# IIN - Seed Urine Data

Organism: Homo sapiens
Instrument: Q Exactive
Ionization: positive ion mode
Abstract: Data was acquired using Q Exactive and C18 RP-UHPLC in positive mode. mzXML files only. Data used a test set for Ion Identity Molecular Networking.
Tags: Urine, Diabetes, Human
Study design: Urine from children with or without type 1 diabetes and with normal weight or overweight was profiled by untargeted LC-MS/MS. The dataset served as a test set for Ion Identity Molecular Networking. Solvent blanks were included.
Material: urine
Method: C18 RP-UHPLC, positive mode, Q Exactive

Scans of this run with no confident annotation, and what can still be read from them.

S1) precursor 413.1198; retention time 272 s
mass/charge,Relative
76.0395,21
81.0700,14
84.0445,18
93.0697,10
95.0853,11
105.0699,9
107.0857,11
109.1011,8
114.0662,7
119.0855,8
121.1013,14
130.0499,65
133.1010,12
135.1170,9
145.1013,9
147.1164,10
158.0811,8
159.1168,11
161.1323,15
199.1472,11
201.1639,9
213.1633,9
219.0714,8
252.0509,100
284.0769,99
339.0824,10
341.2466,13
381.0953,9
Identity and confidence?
Losses from the precursor: C5H7NO3 to 284.0769. Small ions: 161.1323 C12H17+, 159.1168 C12H15+, 158.0811 C7H12NO3+, 147.1164 C11H15+, 145.1013 C11H13+, 135.1170 C10H15+, 133.1010 C10H13+, 130.0499 C5H8NO3+, 121.1013 C9H13+, 119.0855 C9H11+, 114.0662 C4H8N3O+, 109.1011 C8H13+, 107.0857 C8H11+, 105.0699 C8H9+, 95.0853 C7H11+, 93.0697 C7H9+, 84.0445 C4H6NO+, 81.0700 C6H9+, 76.0395 C2H6NO2+. Possible markers: 84.0445 (glutamate or glutamine fragment). Ranked ion formulas (unconfirmed): C17H21N2O10+ 0.15; C18H17N6O6+ 0.09. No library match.

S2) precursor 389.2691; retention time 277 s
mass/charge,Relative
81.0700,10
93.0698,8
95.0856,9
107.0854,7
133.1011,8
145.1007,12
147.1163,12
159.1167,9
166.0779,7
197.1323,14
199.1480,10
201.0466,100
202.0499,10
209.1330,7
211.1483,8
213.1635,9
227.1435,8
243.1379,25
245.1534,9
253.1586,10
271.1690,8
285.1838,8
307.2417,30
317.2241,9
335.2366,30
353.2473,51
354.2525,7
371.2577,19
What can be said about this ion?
Ion formula C24H37O4+; adduct and structure open. (p = 1.00).
Peak assignments: 81.0700 C6H9+; 93.0698 C7H9+; 95.0856 C7H11+; 107.0854 C8H11+; 133.1011 C10H13+; 145.1007 C11H13+; 147.1163 C11H15+; 159.1167 C12H15+; 197.1323 C15H17+; 199.1480 C15H19+; 209.1330 C16H17+; 211.1483 C16H19+; 213.1635 C16H21+; 227.1435 C16H19O+; 243.1379 C16H19O2+; 245.1534 C16H21O2+; 271.1690 C18H23O2+; 285.1838 C19H25O2+; 307.2417 C23H31+; 335.2366 C24H31O+; 353.2473 C24H33O2+; 371.2577 C24H35O3+

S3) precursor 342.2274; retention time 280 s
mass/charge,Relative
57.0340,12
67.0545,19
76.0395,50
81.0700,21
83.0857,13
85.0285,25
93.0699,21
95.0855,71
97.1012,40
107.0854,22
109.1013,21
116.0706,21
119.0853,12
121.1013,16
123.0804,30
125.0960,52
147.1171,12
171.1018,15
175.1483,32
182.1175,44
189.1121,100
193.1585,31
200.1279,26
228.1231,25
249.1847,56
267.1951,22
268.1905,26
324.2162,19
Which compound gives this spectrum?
A weak lead: FA 16:2;O2 amide of glycine, C18H31NO5, [M+H]+. (p = 0.54).
Peak assignments: 57.0340 C3H5O+; 67.0545 C5H7+; 76.0395 C2H6NO2+; 81.0700 C6H9+; 83.0857 C6H11+; 85.0285 C4H5O2+; 93.0699 C7H9+; 95.0855 C7H11+; 97.1012 C7H13+; 107.0854 C8H11+; 109.1013 C8H13+; 116.0706 C5H10NO2+; 119.0853 C9H11+; 121.1013 C9H13+; 123.0804 C8H11O+; 125.0960 C8H13O+; 147.1171 C11H15+; 171.1018 C9H15O3+; 175.1483 C13H19+; 182.1175 C10H16NO2+; 189.1121 C9H17O4+; 193.1585 C13H21O+; 200.1279 C10H18NO3+; 228.1231 C11H18NO4+; 249.1847 C16H25O2+; 267.1951 C16H27O3+; 268.1905 C15H26NO3+; 324.2162 C18H30NO4+

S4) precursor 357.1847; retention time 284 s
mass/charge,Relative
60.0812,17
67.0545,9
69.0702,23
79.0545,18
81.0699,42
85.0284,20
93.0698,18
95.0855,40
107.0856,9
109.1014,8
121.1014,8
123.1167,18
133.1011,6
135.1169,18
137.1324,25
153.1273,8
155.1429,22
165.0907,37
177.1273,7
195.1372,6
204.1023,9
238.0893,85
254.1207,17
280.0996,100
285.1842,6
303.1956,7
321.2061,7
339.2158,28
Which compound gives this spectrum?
Small ions: 155.1429 C10H19O+, 153.1273 C10H17O+, 137.1324 C10H17+, 135.1169 C10H15+, 133.1011 C10H13+, 123.1167 C9H15+, 121.1014 C9H13+, 109.1014 C8H13+, 107.0856 C8H11+, 95.0855 C7H11+, 93.0698 C7H9+, 85.0284 C4H5O2+, 81.0699 C6H9+, 79.0545 C6H7+, 69.0702 C5H9+, 67.0545 C5H7+, 60.0812 C3H10N+. Possible markers: 85.0284 (the acylcarnitine marker). Ranked ion formulas (unconfirmed): C17H29N2O4S+ 0.09. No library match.

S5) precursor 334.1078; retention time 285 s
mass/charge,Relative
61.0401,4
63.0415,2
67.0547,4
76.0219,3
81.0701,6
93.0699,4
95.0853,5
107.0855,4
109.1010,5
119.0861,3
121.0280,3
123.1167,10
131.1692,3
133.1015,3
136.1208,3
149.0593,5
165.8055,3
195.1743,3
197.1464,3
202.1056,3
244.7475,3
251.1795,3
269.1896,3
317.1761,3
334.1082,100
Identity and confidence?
Small ions: 133.1015 C10H13+, 123.1167 C9H15+, 119.0861 C9H11+, 109.1010 C8H13+, 107.0855 C8H11+, 95.0853 C7H11+, 93.0699 C7H9+, 81.0701 C6H9+, 67.0547 C5H7+. Ranked ion formulas (unconfirmed): C20H16NO4+ 0.15. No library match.

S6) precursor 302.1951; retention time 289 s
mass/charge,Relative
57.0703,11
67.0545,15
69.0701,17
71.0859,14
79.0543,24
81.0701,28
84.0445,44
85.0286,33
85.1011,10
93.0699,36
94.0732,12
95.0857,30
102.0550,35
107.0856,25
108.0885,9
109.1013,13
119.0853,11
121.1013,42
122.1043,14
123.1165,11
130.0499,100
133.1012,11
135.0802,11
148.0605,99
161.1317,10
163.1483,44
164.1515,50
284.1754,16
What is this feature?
Likely Glu-C10:0, CCCCCCCCCC(=O)NC(CCC(=O)O)C(=O)O (C15H27NO5, [M+H]+). (p = 0.70).
Peak assignments: 57.0703 C4H9+ from *CCCC; 67.0545 C5H7+; 69.0701 C5H9+; 71.0859 C5H11+ from *CCCCC; 79.0543 C6H7+; 81.0701 C6H9+; 84.0445 C4H6NO+; 85.0286 C4H5O2+; 85.1011 C6H13+ from *CCCCCC; 93.0699 C7H9+; 95.0857 C7H11+; 102.0550 C4H8NO2+; 107.0856 C8H11+; 109.1013 C8H13+; 119.0853 C9H11+; 121.1013 C9H13+; 123.1165 C9H15+; 130.0499 C5H8NO3+; 133.1012 C10H13+; 135.0802 C9H11O+; 148.0605 C5H10NO4+ from *NC(CCC(=O)O)C(=O)O; 161.1317 C12H17+; 163.1483 C12H19+
Candidates for C15H27NO5 [M+H]+, with the chance of each: Glu-C10:0, CCCCCCCCCC(=O)NC(CCC(=O)O)C(=O)O (0.70); other (0.30)

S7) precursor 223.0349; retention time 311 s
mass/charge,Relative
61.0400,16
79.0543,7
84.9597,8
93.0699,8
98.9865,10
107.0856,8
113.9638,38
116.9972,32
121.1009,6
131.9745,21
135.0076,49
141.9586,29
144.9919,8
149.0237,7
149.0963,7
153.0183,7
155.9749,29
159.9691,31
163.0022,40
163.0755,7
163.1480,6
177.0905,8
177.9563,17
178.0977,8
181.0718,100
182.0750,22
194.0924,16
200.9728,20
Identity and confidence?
Small ions: 79.0543 C6H7+. Formula: undetermined. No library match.

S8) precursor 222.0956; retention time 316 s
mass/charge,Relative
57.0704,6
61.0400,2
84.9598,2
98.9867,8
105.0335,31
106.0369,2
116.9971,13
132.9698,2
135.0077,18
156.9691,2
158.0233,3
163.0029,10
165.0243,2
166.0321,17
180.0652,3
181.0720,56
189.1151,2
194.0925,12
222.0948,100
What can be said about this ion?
Losses from the precursor: C4H8 to 166.0321. Small ions: 57.0704 C4H9+. Formula: undetermined. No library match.

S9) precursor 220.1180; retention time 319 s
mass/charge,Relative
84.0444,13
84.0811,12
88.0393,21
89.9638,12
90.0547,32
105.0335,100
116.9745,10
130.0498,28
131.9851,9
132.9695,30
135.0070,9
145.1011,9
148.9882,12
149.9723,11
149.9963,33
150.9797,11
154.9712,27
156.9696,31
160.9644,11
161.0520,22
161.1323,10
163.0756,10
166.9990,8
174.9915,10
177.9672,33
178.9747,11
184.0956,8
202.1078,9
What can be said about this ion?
Likely formula C9H17NO5 ([M+H]+, ion C9H18NO5+). Some main peaks are unassigned, so the spectrum may be mixed.

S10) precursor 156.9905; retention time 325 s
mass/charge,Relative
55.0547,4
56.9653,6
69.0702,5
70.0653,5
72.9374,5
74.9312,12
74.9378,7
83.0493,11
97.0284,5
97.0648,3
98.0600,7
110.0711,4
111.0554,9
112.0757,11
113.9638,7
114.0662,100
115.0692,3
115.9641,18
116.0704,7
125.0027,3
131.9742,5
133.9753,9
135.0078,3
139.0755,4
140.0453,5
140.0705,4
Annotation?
Formula: undetermined. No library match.

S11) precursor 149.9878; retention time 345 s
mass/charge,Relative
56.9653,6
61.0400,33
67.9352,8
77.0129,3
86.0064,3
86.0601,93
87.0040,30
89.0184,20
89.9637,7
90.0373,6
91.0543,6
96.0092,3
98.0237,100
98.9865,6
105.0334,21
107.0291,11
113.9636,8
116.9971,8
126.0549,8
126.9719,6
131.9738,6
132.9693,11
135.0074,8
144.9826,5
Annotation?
Formula: undetermined. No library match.

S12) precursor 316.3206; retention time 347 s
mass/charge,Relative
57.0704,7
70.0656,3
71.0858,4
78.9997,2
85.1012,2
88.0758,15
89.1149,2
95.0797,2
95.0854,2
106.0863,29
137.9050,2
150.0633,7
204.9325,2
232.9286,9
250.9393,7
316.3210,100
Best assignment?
Ion formula C19H42NO2+; adduct and structure open. (p = 0.94).
Peak assignments: 57.0704 C4H9+; 70.0656 C4H8N+; 71.0858 C5H11+; 85.1012 C6H13+; 88.0758 C4H10NO+; 95.0854 C7H11+; 106.0863 C4H12NO2+; 316.3210 C19H42NO2+ precursor
Candidates, with the chance of each: FA 19:0, CCCCCCCCCCCCCCCCCCC(=O)O as [M+NH4]+ (0.30); Methyl stearate, CCCCCCCCCCCCCCCCCC(=O)OC as [M+NH4]+ (0.12); 2-[2-hydroxyethyl(pentadecyl)amino]ethanol, CCCCCCCCCCCCCCCN(CCO)CCO as [M+H]+ (0.09); other (0.49)

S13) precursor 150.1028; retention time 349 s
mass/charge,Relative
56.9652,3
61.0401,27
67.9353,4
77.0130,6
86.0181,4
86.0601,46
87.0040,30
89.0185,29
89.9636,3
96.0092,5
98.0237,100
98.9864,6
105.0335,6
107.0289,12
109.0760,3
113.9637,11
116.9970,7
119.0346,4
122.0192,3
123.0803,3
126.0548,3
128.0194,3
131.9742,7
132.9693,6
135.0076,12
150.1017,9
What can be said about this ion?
Formula: undetermined. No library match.

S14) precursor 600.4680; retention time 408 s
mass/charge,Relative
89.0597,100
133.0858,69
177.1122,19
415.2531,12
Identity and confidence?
Likely Polidocanol, CCCCCCCCCCCCOCCOCCOCCOCCOCCOCCOCCOCCOCCO or a close isomer (C30H62O10, [M+NH4]+). (p = 0.86).
Peak assignments: 89.0597 C4H9O2+; 133.0858 C6H13O3+; 177.1122 C8H17O4+; 415.2531 C18H39O10+
Candidates for C30H62O10 [M+NH4]+, with the chance of each: Polidocanol, CCCCCCCCCCCCOCCOCCOCCOCCOCCOCCOCCOCCOCCO (0.86); other (0.14)

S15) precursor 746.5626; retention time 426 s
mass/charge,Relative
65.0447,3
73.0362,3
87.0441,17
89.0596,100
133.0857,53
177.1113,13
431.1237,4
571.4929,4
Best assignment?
Likely formula C37H76O13 ([M+NH4]+, ion C37H80NO13+). (p = 0.89).
Peak assignments: 87.0441 C4H7O2+; 89.0596 C4H9O2+; 133.0857 C6H13O3+; 177.1113 C8H17O4+
Candidates for C37H76O13 [M+NH4]+, with the chance of each: CCCCCCCCCCCCCOCCOCCOCCOCCOCCOCCOCCOCCOCCOCCOCCOCCO (0.46); CC(C)CCCCCCCCCCOCCOCCOCCOCCOCCOCCOCCOCCOCCOCCOCCOCCO (0.04); other (0.50)

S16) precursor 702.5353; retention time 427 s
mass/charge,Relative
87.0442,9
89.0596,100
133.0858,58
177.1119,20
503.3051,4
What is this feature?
Likely formula C35H72O12 ([M+NH4]+, ion C35H76NO12+). Class: Organooxygen compounds. (p = 0.86).
Peak assignments: 87.0442 C4H7O2+; 89.0596 C4H9O2+; 133.0858 C6H13O3+; 177.1119 C8H17O4+; 503.3051 C22H47O12+
Candidates for C35H72O12 [M+NH4]+, with the chance of each: CCCCCCCCCCCCCOCCOCCOCCOCCOCCOCCOCCOCCOCCOCCOCCO (0.46); CC(C)CCCCCCCCCCOCCOCCOCCOCCOCCOCCOCCOCCOCCOCCOCCO (0.04); other (0.50)

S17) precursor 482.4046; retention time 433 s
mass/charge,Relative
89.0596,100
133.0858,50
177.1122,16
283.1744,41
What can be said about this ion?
Likely formula C25H52O7 ([M+NH4]+, ion C25H56NO7+). (p = 0.89).
Peak assignments: 283.1744 C12H27O7+
Candidates for C25H52O7 [M+NH4]+, with the chance of each: CCCCCCCCCCCCCOCCOCCOCCOCCOCCOCCO (0.27); CCCCCCCCCCCC(C)OCCOCCOCCOCCOCCOCCO (in silico) (0.08); other (0.65)

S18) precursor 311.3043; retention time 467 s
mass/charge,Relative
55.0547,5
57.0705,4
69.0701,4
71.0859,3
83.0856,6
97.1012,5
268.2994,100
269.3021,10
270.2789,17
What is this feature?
Likely formula C19H38N2O ([M+H]+, ion C19H39N2O+). (p = 0.88).
Peak assignments: 55.0547 C4H7+; 57.0705 C4H9+; 83.0856 C6H11+; 97.1012 C7H13+; 268.2994 C18H38N+; 270.2789 C17H36NO+
Candidates for C19H38N2O [M+H]+, with the chance of each: [(Z)-octadec-9-enyl]urea, CCCCCCCCC=CCCCCCCCCNC(N)=O (0.30); other (0.70)

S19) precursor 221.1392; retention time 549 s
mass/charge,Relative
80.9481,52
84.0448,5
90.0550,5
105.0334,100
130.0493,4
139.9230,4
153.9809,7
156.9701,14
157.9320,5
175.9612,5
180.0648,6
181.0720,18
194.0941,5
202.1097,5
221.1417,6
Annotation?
Ion formula probably C11H17N4O+. Another ion of the same compound would help confirm this. (p = 0.79).
Peak assignments: 84.0448 C4H6NO+; 105.0334 C7H5O+; 221.1417 C11H17N4O+ precursor
